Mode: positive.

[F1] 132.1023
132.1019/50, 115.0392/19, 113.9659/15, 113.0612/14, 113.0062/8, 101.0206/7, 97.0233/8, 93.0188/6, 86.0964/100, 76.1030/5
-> Tentatively Leucine, CC(C)CC(N)C(=O)O or a related isomer (C6H13NO2, [M+H]+). Class: Carboxylic acids and derivatives. This scan alone may not settle the call. Estimated probability 0.57. RT = 85 s.
Annotated peaks: 86.0964 C5H12N+ (loss of CH2O2) | 132.1019 precursor
Ranked candidates for C6H13NO2 [M+H]+: 0.57 Leucine, CC(C)CC(N)C(=O)O | 0.05 Isoleucine, CCC(C)C(N)C(=O)O | 0.38 other

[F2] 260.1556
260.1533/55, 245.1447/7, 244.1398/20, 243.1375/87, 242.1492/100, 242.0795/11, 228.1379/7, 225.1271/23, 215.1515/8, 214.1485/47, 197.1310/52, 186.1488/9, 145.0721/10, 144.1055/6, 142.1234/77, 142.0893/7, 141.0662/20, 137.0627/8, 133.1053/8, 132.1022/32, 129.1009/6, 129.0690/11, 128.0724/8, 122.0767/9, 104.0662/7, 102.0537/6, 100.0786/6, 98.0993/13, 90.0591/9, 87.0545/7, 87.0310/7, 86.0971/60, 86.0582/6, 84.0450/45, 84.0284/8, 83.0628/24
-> Mass differences fit CH2O2 to 214.1485. RT = 84 s

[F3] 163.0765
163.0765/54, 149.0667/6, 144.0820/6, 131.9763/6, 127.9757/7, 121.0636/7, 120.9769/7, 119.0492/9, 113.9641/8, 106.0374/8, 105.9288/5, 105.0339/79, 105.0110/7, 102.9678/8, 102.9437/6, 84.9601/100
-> Composition C10H11O2+; not identified further. May be an in-source fragment. RT = 88 s

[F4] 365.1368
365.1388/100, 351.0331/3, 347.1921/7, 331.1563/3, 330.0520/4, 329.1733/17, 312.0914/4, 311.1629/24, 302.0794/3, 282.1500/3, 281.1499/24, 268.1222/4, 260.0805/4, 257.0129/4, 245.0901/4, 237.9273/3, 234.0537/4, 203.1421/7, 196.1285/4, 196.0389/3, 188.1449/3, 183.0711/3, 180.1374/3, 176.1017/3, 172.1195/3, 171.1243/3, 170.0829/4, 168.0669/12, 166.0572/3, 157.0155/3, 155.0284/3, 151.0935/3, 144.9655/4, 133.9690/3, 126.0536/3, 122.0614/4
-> Fragments with one fitting formula: 168.0669 C8H10NO3+. RT = 92 s

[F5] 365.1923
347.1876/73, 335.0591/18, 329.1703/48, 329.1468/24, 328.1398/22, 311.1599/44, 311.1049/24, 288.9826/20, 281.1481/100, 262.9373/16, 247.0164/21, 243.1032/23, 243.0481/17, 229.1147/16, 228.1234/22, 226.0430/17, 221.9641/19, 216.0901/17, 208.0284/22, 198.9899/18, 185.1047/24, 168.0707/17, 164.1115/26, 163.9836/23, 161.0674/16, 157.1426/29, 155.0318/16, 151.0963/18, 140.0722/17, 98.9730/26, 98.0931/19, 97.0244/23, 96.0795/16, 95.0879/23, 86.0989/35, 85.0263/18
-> Ion formula probably C15H29N2O8+. This scan alone may not settle the call. RT = 90 s

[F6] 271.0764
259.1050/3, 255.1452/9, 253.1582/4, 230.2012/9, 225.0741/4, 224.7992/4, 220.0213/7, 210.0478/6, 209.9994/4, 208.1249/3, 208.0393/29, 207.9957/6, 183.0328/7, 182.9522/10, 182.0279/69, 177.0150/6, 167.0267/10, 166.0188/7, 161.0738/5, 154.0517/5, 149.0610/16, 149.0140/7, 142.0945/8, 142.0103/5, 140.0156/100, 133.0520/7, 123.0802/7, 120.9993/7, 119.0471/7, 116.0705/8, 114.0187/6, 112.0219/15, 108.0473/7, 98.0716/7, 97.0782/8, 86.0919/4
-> Ion formula probably C11H15N2O4S+. This scan alone may not settle the call. RT = 84 s

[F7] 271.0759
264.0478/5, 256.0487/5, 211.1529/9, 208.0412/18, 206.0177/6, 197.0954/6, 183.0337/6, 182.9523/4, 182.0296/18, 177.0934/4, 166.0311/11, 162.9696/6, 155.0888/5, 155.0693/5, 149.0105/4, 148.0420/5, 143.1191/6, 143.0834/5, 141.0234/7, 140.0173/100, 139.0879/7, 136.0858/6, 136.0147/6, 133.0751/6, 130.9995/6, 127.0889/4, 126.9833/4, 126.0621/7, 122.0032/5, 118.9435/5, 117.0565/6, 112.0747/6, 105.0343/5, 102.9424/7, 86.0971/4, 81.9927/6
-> Ion C11H15N2O4S+, likely [M+H]+ of C11H14N2O4S; structure open. Estimated probability 0.81. RT = 90 s.
Annotated peaks: 81.9927 C3NO2+ (loss of C8H15NO2S) | 86.0971 C5H12N+ (loss of C6H3NO4S) | 105.0343 C7H5O+ (loss of C4H10N2O3S) | 139.0879 C7H11N2O+ (loss of C4H4O3S) | 140.0173 C6H6NOS+ (loss of C5H9NO3) | 155.0888 C9H15S+ (loss of C2N2O4)
Ranked candidates for C11H14N2O4S [M+H]+: 0.23 3-(Cystein-S-yl)paracetamol, CC(=O)Nc1ccc(O)c(SCC(N)C(=O)O)c1 | 0.11 CC(=O)Nc1ccc(SCC(N)C(=O)O)cc1O (in silico) | 0.66 other

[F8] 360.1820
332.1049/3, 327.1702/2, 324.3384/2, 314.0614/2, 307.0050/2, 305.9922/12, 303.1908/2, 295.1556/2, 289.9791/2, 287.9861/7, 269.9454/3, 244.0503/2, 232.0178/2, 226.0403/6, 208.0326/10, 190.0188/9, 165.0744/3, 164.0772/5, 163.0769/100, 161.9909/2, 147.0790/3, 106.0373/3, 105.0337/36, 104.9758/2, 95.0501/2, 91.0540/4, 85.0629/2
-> Composition C20H26NO5+; not identified further. This scan alone may not settle the call. RT = 85 s

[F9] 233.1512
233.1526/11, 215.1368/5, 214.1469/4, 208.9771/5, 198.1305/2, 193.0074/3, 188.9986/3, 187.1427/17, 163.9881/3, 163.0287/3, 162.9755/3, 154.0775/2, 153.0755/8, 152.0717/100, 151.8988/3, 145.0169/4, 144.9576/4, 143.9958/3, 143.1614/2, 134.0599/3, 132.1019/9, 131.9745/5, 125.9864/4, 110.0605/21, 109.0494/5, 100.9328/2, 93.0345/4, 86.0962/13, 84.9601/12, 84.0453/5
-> Ion C10H21N2O4+, likely [M+H]+ of C10H20N2O4; structure open. Class: Carboxylic acids and derivatives. Estimated probability 0.80. RT = 89 s.
Annotated peaks: 84.0453 C4H6NO+ (loss of C6H15NO3) | 86.0962 C5H12N+ (loss of C5H9NO4) | 93.0345 C6H5O+ (loss of C4H16N2O3) | 109.0494 C3H9O4+ (loss of C7H12N2) | 110.0605 C6H8NO+ (loss of C4H13NO3) | 132.1019 C6H14NO2+ (loss of C4H7NO2) | 152.0717 C8H10NO2+ (loss of C2H11NO2) | 233.1526 precursor

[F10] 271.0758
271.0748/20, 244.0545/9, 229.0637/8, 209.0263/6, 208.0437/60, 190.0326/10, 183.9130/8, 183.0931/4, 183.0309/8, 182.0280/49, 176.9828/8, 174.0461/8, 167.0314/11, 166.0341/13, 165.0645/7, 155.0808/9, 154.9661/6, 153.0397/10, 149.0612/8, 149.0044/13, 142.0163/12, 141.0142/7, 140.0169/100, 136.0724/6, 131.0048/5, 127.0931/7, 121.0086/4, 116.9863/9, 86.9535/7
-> Ion C11H15N2O4S+, likely [M+H]+ of C11H14N2O4S; structure open. Estimated probability 0.82. RT = 87 s.
Annotated peaks: 140.0169 C6H6NOS+ (loss of C5H9NO3) | 182.0280 C8H8NO2S+ (loss of C3H7NO2) | 190.0326 C10H8NOS+ (loss of CH7NO3) | 208.0437 C10H10NO2S+ (loss of CH5NO2) | 209.0263 C10H9O3S+ (loss of CH6N2O) | 229.0637 C9H13N2O3S+ (loss of C2H2O) | 271.0748 precursor
Ranked candidates for C11H14N2O4S [M+H]+: 0.26 3-(Cystein-S-yl)paracetamol, CC(=O)Nc1ccc(O)c(SCC(N)C(=O)O)c1 | 0.08 CC(=O)Nc1ccc(SCC(N)C(=O)O)cc1O (in silico) | 0.04 CC(=O)Nc1ccc(O)cc1SCC(N)C(=O)O | 0.62 other

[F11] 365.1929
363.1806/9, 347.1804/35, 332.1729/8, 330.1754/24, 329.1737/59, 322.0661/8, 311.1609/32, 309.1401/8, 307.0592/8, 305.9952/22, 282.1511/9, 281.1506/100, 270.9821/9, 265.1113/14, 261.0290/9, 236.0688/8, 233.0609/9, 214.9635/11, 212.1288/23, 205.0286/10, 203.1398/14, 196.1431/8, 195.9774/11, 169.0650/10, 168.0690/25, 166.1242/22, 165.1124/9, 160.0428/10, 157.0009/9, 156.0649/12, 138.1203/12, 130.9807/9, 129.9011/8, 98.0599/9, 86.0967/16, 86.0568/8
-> Ion formula probably C15H29N2O8+. This scan alone may not settle the call. Estimated probability 0.89. RT = 87 s.
Annotated peaks: 86.0967 C5H12N+ | 98.0599 C5H8NO+ | 156.0649 C7H10NO3+ | 165.1124 C7H17O4+ | 168.0690 C11H8N2+• | 169.0650 C12H9O+ (loss of C3H20N2O7) | 203.1398 C9H19N2O3+ (loss of C6H10O5) | 212.1288 C11H18NO3+ (loss of C4H11NO5) | 281.1506 C14H21N2O4+ (loss of CH8O4) | 311.1609 C15H23N2O5+ (loss of 3 H2O) | 347.1804 C15H27N2O7+ (loss of H2O)

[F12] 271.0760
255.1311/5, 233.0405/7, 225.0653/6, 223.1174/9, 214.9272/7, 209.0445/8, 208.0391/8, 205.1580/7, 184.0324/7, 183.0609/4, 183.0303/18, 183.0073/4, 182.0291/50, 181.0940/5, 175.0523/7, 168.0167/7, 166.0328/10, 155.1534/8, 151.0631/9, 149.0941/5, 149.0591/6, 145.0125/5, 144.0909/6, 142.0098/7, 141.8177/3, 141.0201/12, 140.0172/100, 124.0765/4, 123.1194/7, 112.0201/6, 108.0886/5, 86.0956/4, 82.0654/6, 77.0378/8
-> Ion C11H15N2O4S+, likely [M+H]+ of C11H14N2O4S; structure open. Estimated probability 0.79. RT = 92 s.
Annotated peaks: 77.0378 C6H5+ (loss of C5H10N2O4S) | 82.0654 C5H8N+ (loss of C6H7NO4S) | 124.0765 C7H10NO+ (loss of C4H5NO3S) | 140.0172 C6H6NOS+ (loss of C5H9NO3) | 149.0591 C9H9O2+ (loss of C2H6N2O2S) | 166.0328 C8H8NOS+ (loss of C3H7NO3)
Ranked candidates for C11H14N2O4S [M+H]+: 0.38 3-(Cystein-S-yl)paracetamol, CC(=O)Nc1ccc(O)c(SCC(N)C(=O)O)c1 | 0.09 CC(=O)Nc1ccc(O)cc1SCC(N)C(=O)O | 0.04 CC(=O)Nc1ccc(SCC(N)C(=O)O)cc1O (in silico) | 0.49 other

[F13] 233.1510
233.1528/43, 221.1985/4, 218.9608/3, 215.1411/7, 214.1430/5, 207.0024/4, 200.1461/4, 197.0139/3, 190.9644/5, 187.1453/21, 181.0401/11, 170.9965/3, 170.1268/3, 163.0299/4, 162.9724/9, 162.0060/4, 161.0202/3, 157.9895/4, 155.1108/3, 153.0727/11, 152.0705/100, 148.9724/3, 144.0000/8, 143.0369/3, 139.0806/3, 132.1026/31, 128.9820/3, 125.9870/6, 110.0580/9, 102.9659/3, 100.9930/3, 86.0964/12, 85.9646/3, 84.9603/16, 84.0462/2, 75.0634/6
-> Ion C10H21N2O4+, likely [M+H]+ of C10H20N2O4; structure open. Class: Carboxylic acids and derivatives. Estimated probability 0.76. RT = 91 s.
Annotated peaks: 86.0964 C5H12N+ (loss of C5H9NO4) | 132.1026 C6H14NO2+ (loss of C4H7NO2) | 152.0705 C8H10NO2+ (loss of C2H11NO2) | 187.1453 C9H19N2O2+ (loss of CH2O2) | 233.1528 precursor

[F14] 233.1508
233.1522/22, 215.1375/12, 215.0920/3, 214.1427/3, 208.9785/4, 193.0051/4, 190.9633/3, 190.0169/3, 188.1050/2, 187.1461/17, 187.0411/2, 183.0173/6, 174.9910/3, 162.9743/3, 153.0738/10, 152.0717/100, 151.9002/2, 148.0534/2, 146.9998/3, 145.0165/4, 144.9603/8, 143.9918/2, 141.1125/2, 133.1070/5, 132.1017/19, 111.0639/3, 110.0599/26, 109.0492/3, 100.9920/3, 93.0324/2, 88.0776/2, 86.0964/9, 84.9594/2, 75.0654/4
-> Ion C10H21N2O4+, likely [M+H]+ of C10H20N2O4; structure open. Class: Carboxylic acids and derivatives. Estimated probability 0.81. RT = 90 s.
Annotated peaks: 86.0964 C5H12N+ (loss of C5H9NO4) | 110.0599 C6H8NO+ (loss of C4H13NO3) | 132.1017 C6H14NO2+ (loss of C4H7NO2) | 152.0717 C8H10NO2+ (loss of C2H11NO2) | 233.1522 precursor

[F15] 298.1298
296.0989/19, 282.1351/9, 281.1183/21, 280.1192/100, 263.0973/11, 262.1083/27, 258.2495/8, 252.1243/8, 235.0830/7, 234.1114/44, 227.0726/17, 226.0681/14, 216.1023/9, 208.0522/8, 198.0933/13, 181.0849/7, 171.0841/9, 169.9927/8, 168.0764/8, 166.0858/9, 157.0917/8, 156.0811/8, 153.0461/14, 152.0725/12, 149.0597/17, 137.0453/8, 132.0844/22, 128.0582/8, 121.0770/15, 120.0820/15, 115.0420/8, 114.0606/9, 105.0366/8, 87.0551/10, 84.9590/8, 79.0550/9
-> Ion formula probably C14H20NO6+. Estimated probability 0.90. RT = 91 s.
Annotated peaks: 79.0550 C6H7+ | 120.0820 C8H10N+ (loss of C6H10O6) | 137.0453 C4H9O5+ (loss of C10H11NO) | 149.0597 C9H9O2+ (loss of C5H11NO4) | 156.0811 C11H10N+ (loss of C3H10O6) | 166.0858 C9H12NO2+ (loss of C5H8O4) | 216.1023 C13H14NO2+ (loss of CH6O4) | 252.1243 C13H18NO4+ (loss of CH2O2) | 262.1083 C14H16NO4+ (loss of 2 H2O) | 280.1192 C14H18NO5+ (loss of H2O)

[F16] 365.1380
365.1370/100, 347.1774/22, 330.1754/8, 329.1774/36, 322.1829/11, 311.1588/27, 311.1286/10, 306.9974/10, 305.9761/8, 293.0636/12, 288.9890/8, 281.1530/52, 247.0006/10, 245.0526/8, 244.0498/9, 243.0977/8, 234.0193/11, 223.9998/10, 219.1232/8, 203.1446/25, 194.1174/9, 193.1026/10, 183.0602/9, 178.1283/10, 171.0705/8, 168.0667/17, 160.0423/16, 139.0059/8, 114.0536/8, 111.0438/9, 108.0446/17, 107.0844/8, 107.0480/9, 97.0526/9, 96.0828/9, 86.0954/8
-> Fragments with one fitting formula: 168.0667 C8H10NO3+. RT = 84 s

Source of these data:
Organism: Homo sapiens
MS platform: maXis
Run details: cesarean delivery: No; clinical group: rotavirus vaccine non-responder; treatment: antibiotic use: <1 month; extract: 90% ethanol; material: stool
Dataset: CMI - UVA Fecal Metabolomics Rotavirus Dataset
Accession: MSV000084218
